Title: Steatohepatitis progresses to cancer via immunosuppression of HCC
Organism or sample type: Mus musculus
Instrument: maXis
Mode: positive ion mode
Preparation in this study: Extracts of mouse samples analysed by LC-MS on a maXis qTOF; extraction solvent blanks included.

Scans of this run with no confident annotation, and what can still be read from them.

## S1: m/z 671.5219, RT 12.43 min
668.462  9.5
391.281  16.9 (C24H39O4+)
390.267  18.8
389.269  33.3 (C24H37O4+)
385.256  9.5 (C21H37O6+)
375.295  8.8
374.278  35.2
373.270  100.0 (C24H37O3+)
371.258  17.6 (C24H35O3+)
357.279  12.8 (C24H37O2+)
356.269  40.6
355.259  96.7 (C24H35O2+)
353.242  12.8
337.253  11.6 (C24H33O+)
283.268  13.1
282.247  17.1
281.249  12.1 (C18H33O2+)
263.233  11.6
249.187  10.9 (C16H25O2+)
199.147  8.8 (C15H19+)
195.136  18.3 (C12H19O2+)
161.133  18.3 (C12H17+)
159.119  10.7
153.125  13.3
151.109  10.7
145.099  12.4
143.082  8.8
119.083  12.1
Assignment: [M+H]+ of C42H70O6; a weak lead is cholic acid-C18:2, CCCCCC=CCC=CCCCCCCCC(=O)OC1CCC2(C)C(C1)CC(O)C1C2CC(O)C2(C)C(C(C)CCC(=O)O)CCC12 or something close to it. Likely class: Steroids and steroid derivatives.

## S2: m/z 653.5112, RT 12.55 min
653.503  9.5 (C40H70NaO5+ precursor)
650.486  18.8
636.503  17.3
635.502  39.3 (C40H68NaO4+ loss of H2O)
562.485  6.7
490.072  6.5
419.404  6.9
373.277  11.2 (C24H37O3+)
356.269  17.3
355.259  100.0
354.254  8.9
353.242  11.4 (C22H34NaO2+)
338.245  6.9
281.233  6.1
261.183  11.7
245.148  8.4 (C14H22NaO2+)
229.193  6.0
225.163  14.3
221.185  6.0 (C13H26NaO+)
213.163  13.4
209.131  7.3
199.145  7.1
193.129  8.6
189.161  8.0
159.113  13.4
128.031  6.7
107.084  9.7
96.084  8.0
Assignment: Ion formula probably C40H70NaO5+.

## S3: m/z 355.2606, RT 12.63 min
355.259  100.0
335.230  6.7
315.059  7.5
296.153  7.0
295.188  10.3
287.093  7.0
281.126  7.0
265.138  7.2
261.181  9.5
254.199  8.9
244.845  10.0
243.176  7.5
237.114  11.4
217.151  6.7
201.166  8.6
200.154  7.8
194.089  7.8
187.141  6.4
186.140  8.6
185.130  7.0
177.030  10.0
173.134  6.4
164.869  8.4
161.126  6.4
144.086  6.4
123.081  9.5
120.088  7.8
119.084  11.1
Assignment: Ion formula probably C24H35O2+. May be an in-source fragment.
